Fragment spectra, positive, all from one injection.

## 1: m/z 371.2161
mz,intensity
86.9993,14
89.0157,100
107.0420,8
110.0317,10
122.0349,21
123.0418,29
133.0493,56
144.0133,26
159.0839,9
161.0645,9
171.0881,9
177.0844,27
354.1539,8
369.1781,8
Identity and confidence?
Fragments with one fitting formula: 122.0349 C5H4N3O+. No formula scored well. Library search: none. tR 138 s.

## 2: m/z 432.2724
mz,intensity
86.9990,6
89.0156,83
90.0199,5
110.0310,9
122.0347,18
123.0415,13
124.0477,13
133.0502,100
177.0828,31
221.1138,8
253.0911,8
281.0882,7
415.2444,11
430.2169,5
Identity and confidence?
Losses from the precursor: NH3 to 415.2444. Fragments with one fitting formula: 122.0347 C5H4N3O+. No formula scored well. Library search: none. tR 140 s.

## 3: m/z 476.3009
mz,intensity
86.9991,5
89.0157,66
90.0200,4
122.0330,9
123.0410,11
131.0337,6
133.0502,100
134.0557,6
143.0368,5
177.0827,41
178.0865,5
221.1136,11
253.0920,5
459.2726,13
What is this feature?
Ion formula probably C27H42NO6+. A better scan would help confirm this. tR 142 s.

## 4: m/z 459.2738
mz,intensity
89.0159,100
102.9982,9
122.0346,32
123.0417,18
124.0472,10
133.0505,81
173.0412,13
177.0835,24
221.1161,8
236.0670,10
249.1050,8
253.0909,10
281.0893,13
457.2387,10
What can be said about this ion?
Fragments with one fitting formula: 133.0505 C6H5N4+, 122.0346 C5H4N3O+. No formula scored well. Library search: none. tR 143 s.

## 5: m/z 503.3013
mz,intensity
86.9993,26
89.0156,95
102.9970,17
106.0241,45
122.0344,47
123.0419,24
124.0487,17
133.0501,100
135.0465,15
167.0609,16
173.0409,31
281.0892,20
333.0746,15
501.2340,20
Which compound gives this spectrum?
Fragments with one fitting formula: 167.0609 C11H7N2+, 122.0344 C5H4N3O+. No formula scored well. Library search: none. tR 145 s.

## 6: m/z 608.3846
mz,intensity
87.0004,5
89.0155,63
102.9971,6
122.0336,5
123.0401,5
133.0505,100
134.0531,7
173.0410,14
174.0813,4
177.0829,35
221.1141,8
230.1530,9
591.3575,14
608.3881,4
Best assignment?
Losses from the precursor: NH3 to 591.3575. Fragments with one fitting formula: 133.0505 C6H5N4+. No formula scored well. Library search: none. tR 148 s.

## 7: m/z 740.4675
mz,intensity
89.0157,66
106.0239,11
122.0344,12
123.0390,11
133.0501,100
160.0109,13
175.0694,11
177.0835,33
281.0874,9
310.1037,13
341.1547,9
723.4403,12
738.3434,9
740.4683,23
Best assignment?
Losses from the precursor: NH3 to 723.4403. Fragments with one fitting formula: 122.0344 C5H4N3O+. No formula scored well. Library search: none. tR 151 s.

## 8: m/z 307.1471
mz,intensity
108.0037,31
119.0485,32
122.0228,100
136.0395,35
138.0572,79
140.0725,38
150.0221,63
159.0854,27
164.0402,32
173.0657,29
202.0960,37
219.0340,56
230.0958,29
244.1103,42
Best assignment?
No formula scored well. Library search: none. tR 156 s.

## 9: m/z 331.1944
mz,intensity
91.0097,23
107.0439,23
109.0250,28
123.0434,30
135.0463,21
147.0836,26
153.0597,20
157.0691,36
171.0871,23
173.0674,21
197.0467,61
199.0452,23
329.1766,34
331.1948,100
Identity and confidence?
No formula scored well. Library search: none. tR 161 s.

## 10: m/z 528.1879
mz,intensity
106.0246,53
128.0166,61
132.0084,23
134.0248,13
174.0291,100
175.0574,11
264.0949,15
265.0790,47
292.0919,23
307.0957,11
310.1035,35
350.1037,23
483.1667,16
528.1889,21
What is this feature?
Losses from the precursor: CH3NO to 483.1667. No formula scored well. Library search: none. tR 162 s.

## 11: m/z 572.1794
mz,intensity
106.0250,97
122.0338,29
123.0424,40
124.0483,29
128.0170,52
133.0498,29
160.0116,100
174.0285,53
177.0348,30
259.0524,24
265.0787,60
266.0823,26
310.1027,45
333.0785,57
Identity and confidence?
Fragments with one fitting formula: 133.0498 C5H9O4+. No formula scored well. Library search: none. tR 163 s.

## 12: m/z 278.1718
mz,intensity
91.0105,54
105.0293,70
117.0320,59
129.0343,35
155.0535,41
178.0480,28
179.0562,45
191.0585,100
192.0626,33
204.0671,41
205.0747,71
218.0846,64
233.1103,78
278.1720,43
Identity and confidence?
No formula scored well. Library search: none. tR 169 s.

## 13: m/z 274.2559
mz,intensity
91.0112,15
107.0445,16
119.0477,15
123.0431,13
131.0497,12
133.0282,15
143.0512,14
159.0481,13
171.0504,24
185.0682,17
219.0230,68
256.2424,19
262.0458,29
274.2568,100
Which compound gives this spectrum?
No formula scored well. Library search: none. tR 176 s.

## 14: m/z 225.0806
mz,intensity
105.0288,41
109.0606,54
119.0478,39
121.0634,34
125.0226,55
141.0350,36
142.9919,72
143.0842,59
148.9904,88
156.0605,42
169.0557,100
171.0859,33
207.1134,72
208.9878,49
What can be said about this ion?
No formula scored well. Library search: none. tR 181 s.

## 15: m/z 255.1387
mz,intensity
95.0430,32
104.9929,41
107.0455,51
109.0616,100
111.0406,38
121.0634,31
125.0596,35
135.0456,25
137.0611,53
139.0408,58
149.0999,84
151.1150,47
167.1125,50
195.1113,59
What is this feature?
Fragments with one fitting formula: 125.0596 C7H9O2+. No formula scored well. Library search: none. tR 182 s.

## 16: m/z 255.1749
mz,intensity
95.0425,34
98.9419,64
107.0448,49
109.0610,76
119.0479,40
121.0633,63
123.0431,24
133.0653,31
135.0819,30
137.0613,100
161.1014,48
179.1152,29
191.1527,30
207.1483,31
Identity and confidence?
No formula scored well. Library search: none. tR 188 s.

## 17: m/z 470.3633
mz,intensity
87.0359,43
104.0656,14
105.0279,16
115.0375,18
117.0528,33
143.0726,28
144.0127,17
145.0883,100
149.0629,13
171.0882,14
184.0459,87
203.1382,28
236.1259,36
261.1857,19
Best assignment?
Ion formula probably C30H48NO3+. Some main peaks are unassigned, so the spectrum may be mixed. tR 192 s.

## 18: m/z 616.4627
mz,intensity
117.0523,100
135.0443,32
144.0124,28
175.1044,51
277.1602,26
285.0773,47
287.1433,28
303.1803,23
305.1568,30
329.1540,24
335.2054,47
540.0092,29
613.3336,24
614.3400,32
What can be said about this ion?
No formula scored well. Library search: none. tR 192 s.

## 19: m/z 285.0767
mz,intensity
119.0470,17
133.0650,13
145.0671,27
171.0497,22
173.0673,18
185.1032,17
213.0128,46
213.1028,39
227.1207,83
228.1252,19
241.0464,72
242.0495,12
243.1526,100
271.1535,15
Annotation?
Ion formula probably C16H13O5+. A better scan would help confirm this. Some main peaks are unassigned, so the spectrum may be mixed. tR 197 s.

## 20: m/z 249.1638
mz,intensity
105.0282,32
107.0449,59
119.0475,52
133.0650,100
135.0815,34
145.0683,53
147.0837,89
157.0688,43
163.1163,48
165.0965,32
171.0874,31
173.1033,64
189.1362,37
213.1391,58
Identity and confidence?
No formula scored well. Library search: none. tR 199 s.

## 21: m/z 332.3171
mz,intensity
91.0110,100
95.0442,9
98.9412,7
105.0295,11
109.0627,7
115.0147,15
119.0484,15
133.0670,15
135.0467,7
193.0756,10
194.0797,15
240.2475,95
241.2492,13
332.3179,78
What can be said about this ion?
No formula scored well. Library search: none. tR 199 s.

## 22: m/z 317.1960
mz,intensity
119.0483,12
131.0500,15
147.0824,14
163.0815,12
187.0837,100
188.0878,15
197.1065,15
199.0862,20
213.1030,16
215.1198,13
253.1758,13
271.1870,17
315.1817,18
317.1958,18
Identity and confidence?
No formula scored well. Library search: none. tR 201 s.

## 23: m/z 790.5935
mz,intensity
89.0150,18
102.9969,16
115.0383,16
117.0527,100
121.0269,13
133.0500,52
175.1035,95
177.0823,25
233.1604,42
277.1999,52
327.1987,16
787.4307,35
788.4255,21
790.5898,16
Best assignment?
Fragments with one fitting formula: 133.0500 C5H9O4+. No formula scored well. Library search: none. tR 207 s.

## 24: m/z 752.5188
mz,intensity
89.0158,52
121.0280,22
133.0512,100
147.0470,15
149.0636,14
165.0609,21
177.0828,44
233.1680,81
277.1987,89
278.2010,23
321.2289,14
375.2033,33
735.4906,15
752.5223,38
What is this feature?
Losses from the precursor: NH3 to 735.4906. Fragments with one fitting formula: 133.0512 C6H5N4+, 121.0280 C7H5O2+. No formula scored well. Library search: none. tR 209 s.

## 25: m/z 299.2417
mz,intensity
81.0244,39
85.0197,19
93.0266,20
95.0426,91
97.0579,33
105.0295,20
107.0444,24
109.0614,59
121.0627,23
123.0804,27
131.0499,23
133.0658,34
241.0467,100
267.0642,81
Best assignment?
No formula scored well. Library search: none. tR 217 s.

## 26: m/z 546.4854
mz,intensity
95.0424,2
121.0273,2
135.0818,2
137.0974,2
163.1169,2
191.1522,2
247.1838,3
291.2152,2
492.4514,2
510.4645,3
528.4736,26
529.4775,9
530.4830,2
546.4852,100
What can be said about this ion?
Losses from the precursor: H2O to 528.4736, 2 H2O to 510.4645. No formula scored well. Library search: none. tR 218 s.

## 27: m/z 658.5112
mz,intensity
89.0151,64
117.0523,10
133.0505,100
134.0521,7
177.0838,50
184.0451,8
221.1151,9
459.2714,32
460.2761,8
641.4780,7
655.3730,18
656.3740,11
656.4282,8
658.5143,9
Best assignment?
Fragments with one fitting formula: 133.0505 C6H5N4+. No formula scored well. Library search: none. tR 227 s.

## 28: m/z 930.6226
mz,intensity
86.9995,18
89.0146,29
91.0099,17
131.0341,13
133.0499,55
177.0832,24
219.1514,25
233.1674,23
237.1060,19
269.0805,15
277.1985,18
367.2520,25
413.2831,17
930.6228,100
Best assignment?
Fragments with one fitting formula: 133.0499 C5H9O4+, 131.0341 C5H7O4+. No formula scored well. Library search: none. tR 227 s.

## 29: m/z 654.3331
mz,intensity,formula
147.0838,3,
239.0248,2,
337.0107,10,
393.0768,19,
394.0790,4,
469.1102,5,
525.1760,27,
526.1793,7,
581.2409,100,C29H43O8P2+ (loss of C4H11N)
582.2453,34,
583.2476,6,
637.3062,51,C33H51O8P2+ (loss of NH3)
638.3090,20,
639.3115,4,
Identity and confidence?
Ion formula probably C33H54NO8P2+. The call may need more than this one scan. tR 232 s.
Candidates for C33H50O8P2 [M+NH4]+, with the chance of each: CC(C)(C)c1ccc(OP2(=O)OCC3(CO2)COP(=O)(Oc2ccc(C(C)(C)C)cc2C(C)(C)C)OC3)c(C(C)(C)C)c1, p=0.34; other, p=0.66

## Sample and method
Mass spectrometer: impact HD
Study design: and exo-metabolomes of different Pseudo-nitzschia multistriata diatom strains were profiled by LC-MS/MS. Cell pellets (endometabolome) and culture medium extracts (exometabolome) from many strains were analysed, together with medium blanks and QC runs.
This injection: extract: methanol; C18 solid phase extraction; run type: medium control; material: culture supernatant (exometabolome)
Title: Pseudo-nitzschia multistriata
